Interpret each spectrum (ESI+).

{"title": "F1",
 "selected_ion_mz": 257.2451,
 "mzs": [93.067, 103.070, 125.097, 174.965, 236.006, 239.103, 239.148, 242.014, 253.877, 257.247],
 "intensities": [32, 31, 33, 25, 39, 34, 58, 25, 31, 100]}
Tentative composition C16H33O2+. A better scan would help confirm this. Much of the strong signal is not assigned to this ion. It comes off at 0.9 min.

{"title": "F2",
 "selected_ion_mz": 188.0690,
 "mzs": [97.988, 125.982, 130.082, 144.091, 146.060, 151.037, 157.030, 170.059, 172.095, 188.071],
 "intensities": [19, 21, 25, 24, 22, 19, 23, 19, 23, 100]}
The ion is C11H10NO2+. A better scan would help confirm this. Much of the strong signal is not assigned to this ion. It comes off at 1.0 min.

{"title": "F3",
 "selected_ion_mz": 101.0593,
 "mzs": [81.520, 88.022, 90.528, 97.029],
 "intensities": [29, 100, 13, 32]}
Tentative composition C5H9O2+. May be an in-source fragment. Much of the strong signal is not assigned to this ion. It comes off at 1.2 min.

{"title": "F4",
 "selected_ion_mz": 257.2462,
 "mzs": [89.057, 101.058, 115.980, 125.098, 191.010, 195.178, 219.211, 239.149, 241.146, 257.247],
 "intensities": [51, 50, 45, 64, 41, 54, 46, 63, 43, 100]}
Tentative composition C16H33O2+. A better scan would help confirm this. Much of the strong signal is not assigned to this ion. It comes off at 1.5 min.

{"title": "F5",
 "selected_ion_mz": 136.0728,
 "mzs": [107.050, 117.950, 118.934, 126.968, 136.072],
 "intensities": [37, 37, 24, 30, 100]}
Tentative composition C6H11NNaO+. Another ion of the same compound would help confirm this. It comes off at 1.6 min.

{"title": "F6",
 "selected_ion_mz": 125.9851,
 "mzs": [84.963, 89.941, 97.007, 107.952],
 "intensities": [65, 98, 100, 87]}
Likely inorganic or metal-containing ion. A better scan would help confirm this. Estimated probability 0.63. It comes off at 1.7 min.

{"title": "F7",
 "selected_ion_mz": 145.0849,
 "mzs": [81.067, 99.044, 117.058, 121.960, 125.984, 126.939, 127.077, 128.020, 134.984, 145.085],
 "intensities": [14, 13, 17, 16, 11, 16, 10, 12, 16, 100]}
Tentative composition C7H13O3+. A better scan would help confirm this. It comes off at 2.0 min.

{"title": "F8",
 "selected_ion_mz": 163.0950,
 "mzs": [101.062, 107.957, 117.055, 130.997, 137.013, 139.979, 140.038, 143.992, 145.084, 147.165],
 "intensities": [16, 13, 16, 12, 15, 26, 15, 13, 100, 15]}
Tentative composition C7H15O4+. A better scan would help confirm this. It comes off at 2.0 min.

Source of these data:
Organism or sample type: Homo sapiens
Acquired on: maXis
Treatment: personal products before study
Material: skin swab, Arm
Method: C18 positive ESI, maXis Q-TOF
Time: week 0
Clinical group: healthy
Data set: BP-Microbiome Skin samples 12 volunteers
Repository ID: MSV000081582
